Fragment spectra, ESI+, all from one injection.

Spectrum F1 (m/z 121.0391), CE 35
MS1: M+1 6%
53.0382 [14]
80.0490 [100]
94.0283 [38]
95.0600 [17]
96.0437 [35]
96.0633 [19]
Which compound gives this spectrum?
Best ion formula, uncertain: C6H5N2O+. A better scan would help confirm this. Some main peaks are unassigned, so the spectrum may be mixed. Retention 172 s.

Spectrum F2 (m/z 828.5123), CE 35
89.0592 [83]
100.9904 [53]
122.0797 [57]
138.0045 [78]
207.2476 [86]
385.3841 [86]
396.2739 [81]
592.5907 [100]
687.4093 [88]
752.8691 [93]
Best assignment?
Best ion formula, uncertain: C36H78NO19+. A better scan would help confirm this. Retention 172 s.

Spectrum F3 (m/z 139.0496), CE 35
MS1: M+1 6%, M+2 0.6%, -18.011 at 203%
66.0334 [8] "C4H4N+ (C2H3NO2 lost)"
93.0442 [45] "C5H5N2+ (CH2O2 lost)"
121.0390 [100] "C6H5N2O+ (H2O lost)"
139.0494 [1] "C6H7N2O2+ (precursor)"
What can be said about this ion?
Likely Urocanic acid, O=C(O)C=Cc1cnc[nH]1 or a close isomer (C6H6N2O2, [M+H]+). Class: Azoles. Confidence 0.74. Retention 172 s.
Possible structures for C6H6N2O2 [M+H]+ (probability): 0.20 Urocanic acid, O=C(O)C=Cc1cnc[nH]1; 0.80 not listed

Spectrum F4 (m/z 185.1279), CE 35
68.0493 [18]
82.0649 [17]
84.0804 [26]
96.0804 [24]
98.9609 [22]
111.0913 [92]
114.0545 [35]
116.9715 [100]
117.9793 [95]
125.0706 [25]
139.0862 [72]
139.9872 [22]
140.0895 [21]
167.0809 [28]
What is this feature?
Best ion formula, uncertain: C9H17N2O2+. A better scan would help confirm this. The spectrum may be mixed. Retention 173 s.

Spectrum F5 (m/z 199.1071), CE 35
55.0539 [16] "C4H7+"
68.0490 [30] "C4H6N+"
69.0694 [45] "C5H9+"
72.0440 [11] "C3H6NO+"
72.0803 [13] "C4H10N+"
74.0960 [87] "C4H12N+"
82.0646 [14] "C5H8N+"
86.0595 [19] "C4H8NO+"
86.0959 [92] "C5H12N+"
100.0751 [24] "C5H10NO+ (C4H5NO2 lost)"
114.0543 [100] "C5H8NO2+ (C4H7NO lost)"
114.0907 [62] "C6H12NO+ (C3H3NO2 lost)"
142.0491 [20] "C6H8NO3+ (C3H7N lost)"
199.1064 [10] "C9H15N2O3+ (precursor)"
Best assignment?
Likely formula C9H14N2O3 ([M+H]+, ion C9H15N2O3+). Confidence 0.84. The spectrum may be mixed. Retention 173 s.

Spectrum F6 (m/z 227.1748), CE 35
55.0538 [43] "C4H7+"
69.0694 [28] "C5H9+"
70.0647 [37] "C4H8N+"
72.0804 [59] "C4H10N+"
79.9626 [24]
81.0695 [38] "C6H9+"
84.0438 [79] "C4H6NO+"
85.0643 [73] "C5H9O+"
100.1115 [100] "C6H14N+"
108.0801 [38] "C7H10N+"
116.1065 [46] "C6H14NO+"
149.9620 [22]
209.1398 [26] "C12H19NO2+•"
227.1747 [100] "C12H23N2O2+ (precursor)"
Annotation?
Best ion formula, uncertain: C12H23N2O2+. Confidence 0.61. The spectrum may be mixed. Retention 173 s.

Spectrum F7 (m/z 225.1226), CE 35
55.0175 [24] "C3H3O+"
70.0647 [86] "C4H8N+"
70.0667 [21]
72.0440 [56] "C3H6NO+"
72.0804 [31] "C4H10N+"
83.0599 [34] "C4H7N2+"
84.0439 [79] "C4H6NO+"
98.0596 [24] "C5H8NO+"
101.0704 [50] "C4H9N2O+"
126.0545 [47] "C6H8NO2+ (C5H9NO lost)"
137.0705 [29] "C7H9N2O+ (C4H8O2 lost)"
154.0489 [15] "C7H8NO3+ (C4H9N lost)"
166.0971 [25] "C10H14O2+•"
208.1072 [100]
Annotation?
Best ion formula, uncertain: C11H17N2O3+. Confidence 0.64. The spectrum may be mixed. Retention 174 s.

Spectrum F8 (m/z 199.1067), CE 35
55.0539 [22] "C4H7+"
68.0491 [24] "C4H6N+"
72.0439 [10] "C3H6NO+"
72.0804 [9] "C4H10N+"
74.0960 [100] "C4H12N+"
82.0648 [9] "C5H8N+"
86.0597 [11] "C4H8NO+"
86.0960 [21] "C5H12N+"
98.0596 [11] "C5H8NO+"
100.0752 [27] "C5H10NO+ (C4H5NO2 lost)"
114.0545 [86] "C5H8NO2+ (C4H7NO lost)"
142.0493 [9] "C6H8NO3+ (C3H7N lost)"
153.1013 [9] "C8H13N2O+ (CH2O2 lost)"
199.1068 [15] "C9H15N2O3+ (precursor)"
Identity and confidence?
Likely formula C9H14N2O3 ([M+H]+, ion C9H15N2O3+). Confidence 0.84. The spectrum may be mixed. Retention 176 s.

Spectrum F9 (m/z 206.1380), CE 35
58.0648 [27] "C3H8N+"
59.9900 [15]
69.0694 [12] "C5H9+"
70.0648 [13] "C4H8N+"
76.0752 [100] "C3H10NO+"
88.0209 [16]
89.0716 [13]
102.0546 [21] "C4H8NO2+"
116.0523 [25]
123.0910 [63]
142.1870 [11]
179.1533 [18]
188.1273 [16] "C9H18NO3+ (H2O lost)"
206.1375 [15] "C9H20NO4+ (precursor)"
What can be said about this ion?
Tentatively Dexpanthenol, CC(C)(CO)C(O)C(=O)NCCCO (C9H19NO4, [M+H]+). A better scan would help confirm this. Confidence 0.66. Retention 177 s.
Possible structures for C9H19NO4 [M+H]+ (probability): 0.66 Dexpanthenol, CC(C)(CO)C(O)C(=O)NCCCO; 0.34 not listed

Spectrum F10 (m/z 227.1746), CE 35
55.0540 [6] "C4H7+"
57.0695 [6] "C4H9+"
70.0647 [100] "C4H8N+"
72.0803 [27] "C4H10N+"
81.0695 [6] "C6H9+"
84.0440 [15] "C4H6NO+"
85.0644 [8] "C5H9O+"
86.0960 [7] "C5H12N+"
90.1160 [6]
98.0595 [13] "C5H8NO+"
100.1116 [18] "C6H14N+"
112.0863 [25]
128.1427 [7] "C8H18N+ (C4H5NO2 lost)"
227.1744 [8] "C12H23N2O2+ (precursor)"
Which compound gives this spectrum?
Likely formula C12H22N2O2 ([M+H]+, ion C12H23N2O2+). Confidence 0.83. The spectrum may be mixed. Retention 177 s.

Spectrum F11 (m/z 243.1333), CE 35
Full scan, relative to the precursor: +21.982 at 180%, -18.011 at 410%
70.0647 [100] "C4H8N+"
83.0681 [26]
96.0801 [27] "C6H10N+"
111.1267 [26]
116.0697 [27] "C5H10NO2+"
145.0595 [25] "C5H9N2O3+ (C6H10O lost)"
171.0646 [27] "C8H11O4+ (C3H8N2 lost)"
174.8202 [21]
Best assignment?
Best ion formula, uncertain: C11H19N2O4+. Class: Carboxylic acids and derivatives. Confidence 0.51. Retention 178 s.

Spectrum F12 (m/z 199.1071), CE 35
55.0539 [18] "C4H7+"
68.0490 [7] "C4H6N+"
70.0647 [10] "C4H8N+"
72.0440 [14] "C3H6NO+"
72.0804 [13] "C4H10N+"
74.0960 [100] "C4H12N+"
82.0646 [10] "C5H8N+"
83.0851 [8] "C6H11+"
86.0959 [21] "C5H12N+"
95.9522 [6]
98.0594 [12] "C5H8NO+"
100.0751 [21] "C5H10NO+ (C4H5NO2 lost)"
114.0542 [7] "C5H8NO2+ (C4H7NO lost)"
120.8906 [7]
Which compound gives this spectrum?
Likely formula C9H14N2O3 ([M+H]+, ion C9H15N2O3+). Confidence 0.73. The spectrum may be mixed. Retention 179 s.

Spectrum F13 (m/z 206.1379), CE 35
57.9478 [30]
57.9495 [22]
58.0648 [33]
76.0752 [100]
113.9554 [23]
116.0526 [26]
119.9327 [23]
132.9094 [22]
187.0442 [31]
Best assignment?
Tentatively Dexpanthenol, CC(C)(CO)C(O)C(=O)NCCCO (C9H19NO4, [M+H]+). Some main peaks are unassigned, so the spectrum may be mixed. Retention 180 s.

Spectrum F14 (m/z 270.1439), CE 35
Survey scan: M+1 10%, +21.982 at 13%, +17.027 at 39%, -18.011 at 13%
70.0648 [11] "C4H8N+"
72.0804 [9] "C4H10N+"
82.0647 [31] "C5H8N+"
86.0960 [100] "C5H12N+"
112.1113 [10] "C7H14N+"
114.0547 [9] "C5H8NO2+"
128.0700 [9] "C6H10NO2+"
139.0860 [89] "C7H11N2O+"
157.1329 [10] "C8H17N2O+"
167.0809 [32] "C8H11N2O2+"
167.1175 [13] "C9H15N2O+"
171.1122 [17] "C8H15N2O2+ (C4H5NO2 lost)"
199.1071 [9] "C9H15N2O3+ (C3H5NO lost)"
270.1440 [9] "C12H20N3O4+ (precursor)"
What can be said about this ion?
Best ion formula, uncertain: C12H20N3O4+. Confidence 0.65. Retention 180 s.

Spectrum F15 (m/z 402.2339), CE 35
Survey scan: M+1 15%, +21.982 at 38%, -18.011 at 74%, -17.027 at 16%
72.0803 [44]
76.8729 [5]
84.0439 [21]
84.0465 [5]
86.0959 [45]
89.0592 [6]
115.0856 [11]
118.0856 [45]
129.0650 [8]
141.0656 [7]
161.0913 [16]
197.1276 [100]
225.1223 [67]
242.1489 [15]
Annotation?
No confident formula. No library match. Retention 181 s.

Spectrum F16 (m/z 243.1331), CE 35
69.0498 [7]
70.0647 [59] "C4H8N+"
84.0439 [67] "C4H6NO+"
85.0473 [45]
86.0960 [100] "C5H12N+"
87.0993 [55]
92.9149 [6]
144.8918 [6]
197.1273 [10] "C10H17N2O2+ (CH2O2 lost)"
198.1312 [72]
Best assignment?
Best ion formula, uncertain: C11H19N2O4+. Confidence 0.85. Retention 181 s.

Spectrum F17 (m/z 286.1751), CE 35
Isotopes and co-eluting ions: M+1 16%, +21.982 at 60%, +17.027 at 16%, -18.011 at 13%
68.0491 [6] "C4H6N+"
70.0647 [20] "C4H8N+"
72.0803 [6] "C4H10N+"
85.0278 [14] "C4H5O2+"
86.0596 [100] "C4H8NO+"
86.0960 [18] "C5H12N+"
88.0752 [20] "C4H10NO+"
98.0595 [14] "C5H8NO+"
126.0543 [6] "C6H8NO2+"
142.0490 [6] "C6H8NO3+"
184.1326 [13] "C10H18NO2+"
212.1272 [14] "C11H18NO3+ (C2H6N2O lost)"
212.8486 [5]
231.1557 [5]
What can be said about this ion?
Likely formula C13H23N3O4 ([M+H]+, ion C13H24N3O4+). Confidence 0.73. Retention 181 s.

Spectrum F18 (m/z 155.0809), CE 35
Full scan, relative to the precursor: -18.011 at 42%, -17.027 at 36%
70.0647 [100] "C4H8N+ (C3H3NO2 lost)"
82.0649 [27] "C5H8N+ (C2H3NO2 lost)"
108.9897 [14]
155.0808 [95] "C7H11N2O2+ (precursor)"
What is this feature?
Likely formula C7H10N2O2 ([M+H]+, ion C7H11N2O2+). Class: Carboxylic acids and derivatives. Confidence 0.79. Retention 182 s.
Possible structures for C7H10N2O2 [M+H]+ (probability): 0.24 Cyclo-prolylglycine, O=C1NCC(=O)N2CCCC12; 0.05 3-propan-2-ylidenepiperazine-2,5-dione, CC(C)=C1NC(=O)CNC1=O; 0.71 not listed

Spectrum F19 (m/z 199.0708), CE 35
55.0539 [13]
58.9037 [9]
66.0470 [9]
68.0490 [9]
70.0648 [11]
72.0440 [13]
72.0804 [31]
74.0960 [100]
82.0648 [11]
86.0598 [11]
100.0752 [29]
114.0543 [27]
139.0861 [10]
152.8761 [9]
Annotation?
Ion formula C8H11N2O4+; adduct and structure open. A better scan would help confirm this. The spectrum may be mixed. Retention 183 s.

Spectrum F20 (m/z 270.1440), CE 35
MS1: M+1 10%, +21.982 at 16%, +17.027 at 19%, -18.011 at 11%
72.0804 [100] "C4H10N+"
82.0648 [22] "C5H8N+"
86.0596 [21] "C4H8NO+"
86.0960 [91] "C5H12N+"
98.0596 [11] "C5H8NO+"
114.0544 [26] "C5H8NO2+"
127.0859 [14] "C6H11N2O+"
128.0700 [12] "C6H10NO2+"
129.1016 [34] "C6H13N2O+"
139.0859 [70] "C7H11N2O+"
157.1328 [17] "C8H17N2O+"
167.0809 [35] "C8H11N2O2+"
171.0758 [11] "C7H11N2O3+ (C5H9NO lost)"
270.1442 [19] "C12H20N3O4+ (precursor)"
Annotation?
Best ion formula, uncertain: C12H20N3O4+. Confidence 0.82. Retention 184 s.

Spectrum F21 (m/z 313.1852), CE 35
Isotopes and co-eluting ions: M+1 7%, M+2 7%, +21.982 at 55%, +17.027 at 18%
70.0647 [100] "C4H8N+"
72.0804 [11] "C4H10N+"
89.0593 [26]
98.0595 [19] "C5H8NO+"
101.0592 [10] "C5H9O2+"
115.0859 [17] "C5H11N2O+"
126.0543 [11] "C6H8NO2+"
127.0860 [8] "C6H11N2O+"
129.1017 [22] "C6H13N2O+"
155.0808 [7] "C7H11N2O2+"
157.0964 [9] "C7H13N2O2+"
211.1437 [15] "C11H19N2O2+"
295.1383 [6]
295.1775 [6]
What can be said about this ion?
Best ion formula, uncertain: C14H25N4O4+. This ion alone may not settle the call. Confidence 0.53. Retention 184 s.

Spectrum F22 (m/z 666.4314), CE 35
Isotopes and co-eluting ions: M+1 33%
86.0959 [11] "C5H12N+"
87.0436 [5] "C4H7O2+"
89.0592 [16] "C4H9O2+"
102.1210 [1]
103.0384 [8] "C4H7O3+"
124.9992 [8] "C2H6O4P+"
133.0851 [11] "C6H13O3+"
147.0645 [2]
177.1113 [4]
184.0725 [100] "C5H15NO4P+"
221.1382 [2]
271.1399 [2]
649.3641 [2]
666.4327 [26] "C33H65NO10P+ (precursor)"
Which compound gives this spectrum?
Best ion formula, uncertain: C33H65NO10P+. Confidence 0.77. Retention 185 s.

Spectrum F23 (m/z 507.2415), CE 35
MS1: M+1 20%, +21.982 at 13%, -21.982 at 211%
158.9890 [2]
162.0722 [2]
257.7633 [3]
265.1147 [100] "C11H18N2NaO4+"
269.3271 [2]
306.1440 [2]
367.0795 [3]
373.9122 [3]
Which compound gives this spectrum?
Best ion formula, uncertain: C22H36N4NaO8+. A better scan would help confirm this. Confidence 0.71. Retention 186 s.

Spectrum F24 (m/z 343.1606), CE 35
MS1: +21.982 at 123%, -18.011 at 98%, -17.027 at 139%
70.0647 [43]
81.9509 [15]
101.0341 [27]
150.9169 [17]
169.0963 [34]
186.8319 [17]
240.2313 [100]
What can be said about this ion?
Best ion formula, uncertain: C14H23N4O6+. A better scan would help confirm this. Retention 186 s.

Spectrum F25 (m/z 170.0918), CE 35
55.0538 [14] "C4H7+"
68.0491 [22] "C4H6N+"
70.0647 [25] "C4H8N+"
71.0600 [16] "C3H7N2+ (C4H5NO2 lost)"
76.0814 [14]
82.0647 [12] "C5H8N+ (C2H4N2O2 lost)"
86.0596 [41] "C4H8NO+ (C3H4N2O lost)"
93.0567 [18] "C6H7N+•"
100.0751 [100] "C5H10NO+ (C2H2N2O lost)"
114.0546 [21] "C5H8NO2+ (C2H4N2 lost)"
124.0749 [11]
125.0704 [74] "C6H9N2O+ (CH3NO lost)"
128.0698 [16] "C6H10NO2+ (CH2N2 lost)"
170.0913 [17] "C7H12N3O2+ (precursor)"
Identity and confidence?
Likely formula C7H11N3O2 ([M+H]+, ion C7H12N3O2+). Confidence 0.71. The spectrum may be mixed. Retention 188 s.

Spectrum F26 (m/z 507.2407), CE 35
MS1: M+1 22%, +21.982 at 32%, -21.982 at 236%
71.0875 [3]
83.9531 [3]
140.9624 [4]
152.0315 [5] "C5H7NNaO3+"
198.8974 [3]
264.1327 [4] "C13H18N3O3+"
265.1148 [100] "C11H18N2NaO4+"
290.7018 [4]
302.9668 [3]
303.8097 [4]
411.0448 [4]
Which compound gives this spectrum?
Best ion formula, uncertain: C22H36N4NaO8+. A better scan would help confirm this. Confidence 0.71. Retention 188 s.

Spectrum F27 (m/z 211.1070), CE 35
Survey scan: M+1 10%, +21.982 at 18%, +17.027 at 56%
55.0658 [6]
68.0491 [15] "C4H6N+"
70.0647 [100] "C4H8N+"
86.0596 [26] "C4H8NO+"
98.0596 [56] "C5H8NO+"
103.0998 [6]
112.0750 [8] "C6H10NO+ (C4H5NO2 lost)"
114.0547 [16] "C5H8NO2+ (C5H7NO lost)"
126.0543 [9] "C6H8NO2+ (C4H7NO lost)"
138.8491 [7]
151.9268 [6]
165.1016 [21] "C9H13N2O+ (CH2O2 lost)"
166.0403 [6]
211.1069 [55] "C10H15N2O3+ (precursor)"
Best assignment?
[M+H]+ of C10H14N2O3; a weak lead is Cyclic-Pro-hyp, O=C1C2CC(O)CN2C(=O)C2CCCN12 or something close to it. Class: Carboxylic acids and derivatives. Confidence 0.57. Retention 191 s.
Possible structures for C10H14N2O3 [M+H]+ (probability): 0.57 Cyclic-Pro-hyp, O=C1C2CC(O)CN2C(=O)C2CCCN12; 0.43 not listed

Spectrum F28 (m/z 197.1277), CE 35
70.0647 [53] "C4H8N+"
82.0647 [42] "C5H8N+"
84.0439 [100] "C4H6NO+"
86.0960 [54] "C5H12N+"
93.0692 [39] "C7H9+"
98.0596 [84] "C5H8NO+ (C5H9NO lost)"
106.8710 [31]
121.1475 [31]
134.0099 [37]
151.0863 [47] "C8H11N2O+ (C2H6O lost)"
179.1538 [36]
197.1292 [40] "C10H17N2O2+ (precursor)"
Identity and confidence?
Tentatively Fasoracetam, O=C1CCC(C(=O)N2CCCCC2)N1 (C10H16N2O2, [M+H]+). Confidence 0.53. The spectrum may be mixed. Retention 191 s.
Possible structures for C10H16N2O2 [M+H]+ (probability): 0.53 Fasoracetam, O=C1CCC(C(=O)N2CCCCC2)N1; 0.47 not listed

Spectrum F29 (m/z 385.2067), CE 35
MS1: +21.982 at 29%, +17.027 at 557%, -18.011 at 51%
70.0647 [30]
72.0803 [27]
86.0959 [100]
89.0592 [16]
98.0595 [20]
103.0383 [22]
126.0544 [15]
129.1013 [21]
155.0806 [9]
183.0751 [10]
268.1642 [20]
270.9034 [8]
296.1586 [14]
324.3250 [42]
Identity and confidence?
No confident formula. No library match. Retention 192 s.

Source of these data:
Species: Homo sapiens
Acquired on: Obitrap ID-X Tribrid
Study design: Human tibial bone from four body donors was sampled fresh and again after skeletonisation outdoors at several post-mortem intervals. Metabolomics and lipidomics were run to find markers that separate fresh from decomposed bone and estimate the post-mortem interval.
Sample: clinical group: deceased body donor; method: HILIC, positive ESI, metabolomics; material: tibial bone; time: 2-10 days (fresh, pre-placement); decomposition stage: Fresh
Project: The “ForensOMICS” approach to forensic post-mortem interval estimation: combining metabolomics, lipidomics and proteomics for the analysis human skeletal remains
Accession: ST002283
